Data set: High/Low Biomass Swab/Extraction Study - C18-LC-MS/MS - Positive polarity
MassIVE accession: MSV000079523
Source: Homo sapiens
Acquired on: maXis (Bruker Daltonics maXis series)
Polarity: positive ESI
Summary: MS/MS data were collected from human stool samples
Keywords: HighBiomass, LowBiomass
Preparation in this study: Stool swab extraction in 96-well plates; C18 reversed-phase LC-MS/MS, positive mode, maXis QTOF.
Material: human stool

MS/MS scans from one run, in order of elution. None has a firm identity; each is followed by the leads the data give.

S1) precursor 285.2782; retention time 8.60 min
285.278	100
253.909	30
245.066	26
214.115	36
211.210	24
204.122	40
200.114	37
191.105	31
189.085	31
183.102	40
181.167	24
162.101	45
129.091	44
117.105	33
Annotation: Tentative composition C18H37O2+. This scan alone may not settle the call. Much of the strong signal is not assigned to this ion.

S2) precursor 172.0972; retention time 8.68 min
172.097	99	C8H14NO3+ precursor
115.961	36
87.045	100	C4H7O2+
Annotation: Tentative composition C8H14NO3+. This scan alone may not settle the call. Estimated probability 0.86.

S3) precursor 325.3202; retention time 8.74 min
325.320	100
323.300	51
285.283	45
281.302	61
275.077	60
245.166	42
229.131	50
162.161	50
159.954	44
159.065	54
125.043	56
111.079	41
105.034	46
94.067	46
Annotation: Fragments with one fitting formula: 94.067 C6H8N+. Formula: undetermined. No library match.

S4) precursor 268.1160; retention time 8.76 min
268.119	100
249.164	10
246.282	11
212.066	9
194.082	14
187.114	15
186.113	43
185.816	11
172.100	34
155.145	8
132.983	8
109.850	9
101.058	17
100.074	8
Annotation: Formula: undetermined. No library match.

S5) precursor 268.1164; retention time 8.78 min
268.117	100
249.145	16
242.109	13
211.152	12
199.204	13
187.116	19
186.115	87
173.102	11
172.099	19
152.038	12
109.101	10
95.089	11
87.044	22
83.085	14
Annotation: Fragments with one fitting formula: 173.102 C6H13N4O2+, 109.101 C8H13+, 87.044 C4H7O2+, 83.085 C6H11+. Formula: undetermined. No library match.

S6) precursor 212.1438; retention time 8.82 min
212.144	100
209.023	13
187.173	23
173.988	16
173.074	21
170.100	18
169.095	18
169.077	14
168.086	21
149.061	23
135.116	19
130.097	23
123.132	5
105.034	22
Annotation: Tentative composition C15H18N+. This scan alone may not settle the call.

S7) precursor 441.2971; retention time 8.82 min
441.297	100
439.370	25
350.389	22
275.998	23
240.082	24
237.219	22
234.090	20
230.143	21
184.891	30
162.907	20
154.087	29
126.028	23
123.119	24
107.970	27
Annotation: Tentative composition C26H42NaO4+. This ion alone may not settle the call. Much of the strong signal is not assigned to this ion.

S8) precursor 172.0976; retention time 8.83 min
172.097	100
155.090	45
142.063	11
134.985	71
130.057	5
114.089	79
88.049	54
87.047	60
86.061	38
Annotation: Tentative composition C8H14NO3+. This scan alone may not settle the call.

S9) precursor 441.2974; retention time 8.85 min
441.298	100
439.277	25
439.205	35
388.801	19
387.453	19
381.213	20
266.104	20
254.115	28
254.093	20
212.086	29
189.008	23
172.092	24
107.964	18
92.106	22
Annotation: Tentative composition C26H42NaO4+. This ion alone may not settle the call. Much of the strong signal is not assigned to this ion.

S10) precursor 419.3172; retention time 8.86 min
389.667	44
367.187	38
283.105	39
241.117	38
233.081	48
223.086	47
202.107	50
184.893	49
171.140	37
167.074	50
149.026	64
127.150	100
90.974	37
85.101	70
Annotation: Tentative composition C26H43O4+. Much of the strong signal is not assigned to this ion.

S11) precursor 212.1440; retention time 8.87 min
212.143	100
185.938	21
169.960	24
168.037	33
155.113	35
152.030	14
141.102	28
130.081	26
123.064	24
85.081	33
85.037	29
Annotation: Tentative composition C15H18N+. This scan alone may not settle the call. Much of the strong signal is not assigned to this ion.

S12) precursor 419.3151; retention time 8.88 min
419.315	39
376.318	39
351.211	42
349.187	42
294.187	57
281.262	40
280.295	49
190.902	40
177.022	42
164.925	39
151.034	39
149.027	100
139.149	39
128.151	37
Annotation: Tentative composition C26H43O4+. This scan alone may not settle the call. Much of the strong signal is not assigned to this ion.

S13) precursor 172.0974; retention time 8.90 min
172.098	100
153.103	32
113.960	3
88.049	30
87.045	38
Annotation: Tentative composition C8H14NO3+.

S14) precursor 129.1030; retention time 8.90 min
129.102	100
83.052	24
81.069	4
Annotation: The ion is C6H13N2O+. This scan alone may not settle the call.

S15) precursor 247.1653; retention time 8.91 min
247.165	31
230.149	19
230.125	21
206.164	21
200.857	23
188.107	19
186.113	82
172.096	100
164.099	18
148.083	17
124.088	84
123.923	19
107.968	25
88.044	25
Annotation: The ion at 124.088 would be the monomer if this is a proton-bound dimer. Tentative formulas, best first: C11H23N2O4+ (score 0.31, explains 46%). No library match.

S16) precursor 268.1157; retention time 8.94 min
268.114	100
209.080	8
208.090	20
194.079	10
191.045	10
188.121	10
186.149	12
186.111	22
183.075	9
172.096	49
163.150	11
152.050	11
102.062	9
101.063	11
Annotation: The ion is C11H19NNaO5+. This scan alone may not settle the call.

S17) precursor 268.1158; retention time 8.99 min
268.117	97	C11H19NNaO5+ precursor
226.146	11
208.094	48	C9H15NNaO3+
187.118	32
186.113	95	C9H16NO3+
182.097	12
172.096	100
167.079	14
148.955	11
127.095	17
121.060	11
101.063	26
88.051	15
87.041	14
Annotation: C11H19NNaO5+; most likely C11H19NO5 as [M+Na]+. No structure assigned. Likely class: Carboxylic acids and derivatives. Estimated probability 0.88.
Structure candidates for C11H19NO5 [M+Na]+, most likely first: 11% CCC(=O)OCCN(CCOC(C)=O)C(C)=O (in silico) | 9% 2-[formyl(2-propanoyloxyethyl)amino]ethyl propanoate, CCC(=O)OCCN(C=O)CCOC(=O)CC | 80% none of these

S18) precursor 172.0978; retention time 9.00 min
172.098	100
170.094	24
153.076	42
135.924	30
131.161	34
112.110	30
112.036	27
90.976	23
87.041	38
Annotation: Tentative composition C8H14NO3+. This scan alone may not settle the call. Much of the strong signal is not assigned to this ion.

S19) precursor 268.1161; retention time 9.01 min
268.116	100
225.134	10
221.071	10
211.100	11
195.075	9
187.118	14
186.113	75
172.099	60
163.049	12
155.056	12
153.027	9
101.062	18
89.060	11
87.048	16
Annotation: The ion is C11H19NNaO5+. This scan alone may not settle the call.

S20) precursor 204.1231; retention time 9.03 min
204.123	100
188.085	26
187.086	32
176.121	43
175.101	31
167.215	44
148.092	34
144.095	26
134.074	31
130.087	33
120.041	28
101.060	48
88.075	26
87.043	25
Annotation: Tentative composition C9H18NO4+. This scan alone may not settle the call.

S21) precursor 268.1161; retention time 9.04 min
268.116	100	C11H19NNaO5+ precursor
213.098	7
210.136	8
194.077	6
187.124	7
187.105	6
186.110	66	C7H17NNaO3+
181.084	6
173.097	19
172.096	41
101.059	12	C5H9O2+
99.052	6
95.091	7
87.045	8	C4H7O2+
Annotation: C11H19NNaO5+; most likely C11H19NO5 as [M+Na]+. No structure assigned. Likely class: Carboxylic acids and derivatives. This scan alone may not settle the call. Estimated probability 0.90.
Structure candidates for C11H19NO5 [M+Na]+, most likely first: 10% CCC(=O)OCCN(CCOC(C)=O)C(C)=O (in silico) | 8% 2-[formyl(2-propanoyloxyethyl)amino]ethyl propanoate, CCC(=O)OCCN(C=O)CCOC(=O)CC | 82% none of these

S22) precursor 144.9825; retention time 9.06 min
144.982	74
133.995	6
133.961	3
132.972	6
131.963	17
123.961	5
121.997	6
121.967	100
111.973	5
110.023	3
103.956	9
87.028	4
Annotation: Reads as inorganic or metal-containing ion. Estimated probability 0.80.

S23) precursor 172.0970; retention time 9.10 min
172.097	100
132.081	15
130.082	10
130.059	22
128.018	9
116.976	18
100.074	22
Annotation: The ion is C8H14NO3+. This scan alone may not settle the call.

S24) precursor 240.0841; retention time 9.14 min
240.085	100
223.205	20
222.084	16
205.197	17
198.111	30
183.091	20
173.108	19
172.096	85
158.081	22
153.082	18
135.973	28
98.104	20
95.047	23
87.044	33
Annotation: Tentative composition C9H15NNaO5+. This ion alone may not settle the call.

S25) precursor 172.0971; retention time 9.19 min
172.096	100	C8H14NO3+ precursor
156.115	15
103.961	16
94.065	14	C6H8N+
87.043	38	C4H7O2+
Annotation: C8H14NO3+; most likely C8H13NO3 as [M+H]+. No structure assigned. Estimated probability 0.85.
Structure candidates for C8H13NO3 [M+H]+, most likely first: 18% COC(=O)C1CC2NC1CC2O | 82% none of these

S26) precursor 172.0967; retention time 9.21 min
172.097	100	C8H14NO3+ precursor
117.073	32
113.070	37
112.074	34	C6H10NO+
87.045	39	C4H7O2+
Annotation: C8H14NO3+; most likely C8H13NO3 as [M+H]+. No structure assigned. Estimated probability 0.84.
Structure candidates for C8H13NO3 [M+H]+, most likely first: 5% 2-[formyl(prop-2-enyl)amino]ethyl acetate, C=CCN(C=O)CCOC(C)=O | 4% methyl 3-propyl-4,5-dihydro-1,2-oxazole-5-carboxylate, CCCC1=NOC(C(=O)OC)C1 | 3% methyl 4-methyl-6-oxopiperidine-3-carboxylate, COC(=O)C1CNC(=O)CC1C | 88% none of these

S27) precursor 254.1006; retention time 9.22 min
254.100	100	C10H17NNaO5+ precursor
252.249	4
216.107	4
194.078	13	C8H13NNaO3+
184.890	5
184.123	5
173.100	10
172.147	4
172.097	100	C8H14NO3+
159.120	4
112.074	4
104.900	3
87.043	16	C4H7O2+
83.024	5
Annotation: [M+Na]+ of C10H17NO5; best candidate, uncertain: 2-[acetyl(2-acetyloxyethyl)amino]ethyl acetate, CC(=O)OCCN(CCOC(C)=O)C(C)=O. Likely class: Carboxylic acids and derivatives. This scan alone may not settle the call. Estimated probability 0.55.
Structure candidates for C10H17NO5 [M+Na]+, most likely first: 55% 2-[acetyl(2-acetyloxyethyl)amino]ethyl acetate, CC(=O)OCCN(CCOC(C)=O)C(C)=O | 45% none of these

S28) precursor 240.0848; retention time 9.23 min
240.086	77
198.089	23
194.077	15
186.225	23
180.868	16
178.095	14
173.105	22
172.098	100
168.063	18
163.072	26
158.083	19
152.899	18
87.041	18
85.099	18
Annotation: Tentative composition C9H15NNaO5+. This ion alone may not settle the call.

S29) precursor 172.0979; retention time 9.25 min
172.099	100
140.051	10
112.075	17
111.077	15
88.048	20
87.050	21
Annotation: Tentative composition C8H14NO3+. This scan alone may not settle the call.
